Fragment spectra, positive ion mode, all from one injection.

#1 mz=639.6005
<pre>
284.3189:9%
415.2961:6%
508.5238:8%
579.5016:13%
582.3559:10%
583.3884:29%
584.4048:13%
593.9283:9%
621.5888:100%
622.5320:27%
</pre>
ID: Tentative composition C39H79N2O4+. Confidence 0.55. tR 68.0 min.
Possible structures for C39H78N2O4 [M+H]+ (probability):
N,N'-dihexadecyl-N,N'-bis(2-hydroxyethyl)propanediamide, CCCCCCCCCCCCCCCCN(CCO)C(=O)CC(=O)N(CCO)CCCCCCCCCCCCCCCC (0.14)
not listed (0.86)
Peak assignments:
621.5888 C39H77N2O3+ (loss of H2O)

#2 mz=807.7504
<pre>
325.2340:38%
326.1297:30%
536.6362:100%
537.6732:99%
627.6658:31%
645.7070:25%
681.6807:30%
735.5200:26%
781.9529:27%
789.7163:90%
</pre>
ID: Tentative composition C50H99N2O5+. Another ion of the same compound would help confirm this. tR 68.1 min.

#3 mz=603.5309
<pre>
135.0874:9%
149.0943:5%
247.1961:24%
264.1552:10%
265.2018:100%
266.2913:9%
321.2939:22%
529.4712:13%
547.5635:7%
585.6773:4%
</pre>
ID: Composition C39H71O4+; not identified further. This scan alone may not settle the call. tR 68.1 min.

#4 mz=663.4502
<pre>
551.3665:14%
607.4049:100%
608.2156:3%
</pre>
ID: Composition C42H64O4P+; not identified further. This scan alone may not settle the call. tR 68.2 min.

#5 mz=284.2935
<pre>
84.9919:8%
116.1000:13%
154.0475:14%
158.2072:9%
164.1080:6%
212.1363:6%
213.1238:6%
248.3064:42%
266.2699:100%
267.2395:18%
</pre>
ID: Tentative composition C18H38NO+. tR 68.3 min.

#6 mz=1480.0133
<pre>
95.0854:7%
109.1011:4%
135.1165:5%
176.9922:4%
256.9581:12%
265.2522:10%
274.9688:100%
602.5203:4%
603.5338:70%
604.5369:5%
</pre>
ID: Ion C81H150NaO17P2+, likely [M+Na]+ of C81H150O17P2; structure open. Confidence 0.74. tR 68.3 min.
Peak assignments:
95.0854 C7H11+
109.1011 C8H13+
135.1165 C10H15+
256.9581 C3H8NaO8P2+
265.2522 C18H33O+
274.9688 C3H10NaO9P2+

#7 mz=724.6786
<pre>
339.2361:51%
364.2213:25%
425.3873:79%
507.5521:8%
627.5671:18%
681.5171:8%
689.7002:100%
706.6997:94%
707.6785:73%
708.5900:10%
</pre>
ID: Tentative composition C45H90NO5+. Much of the strong signal is not assigned to this ion. tR 68.3 min.

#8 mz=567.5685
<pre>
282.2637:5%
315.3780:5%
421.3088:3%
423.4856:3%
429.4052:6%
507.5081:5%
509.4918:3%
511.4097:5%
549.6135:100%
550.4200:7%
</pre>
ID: Tentative composition C37H75O3+. This scan alone may not settle the call. tR 68.4 min.

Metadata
Organism or sample type: Mus musculus
Acquired on: LTQ Orbitrap Velos
Preparation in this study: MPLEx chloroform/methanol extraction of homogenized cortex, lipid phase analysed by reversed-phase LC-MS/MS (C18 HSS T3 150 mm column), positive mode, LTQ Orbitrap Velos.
This injection: extract: MPLEx chloroform/methanol, lipid phase; material: brain cortex; method: LC-MS/MS lipidomics, positive mode, C18 150 mm; treatment: West Nile virus E218A mutant; time: 6 days; strain: C57BL/6J
Project: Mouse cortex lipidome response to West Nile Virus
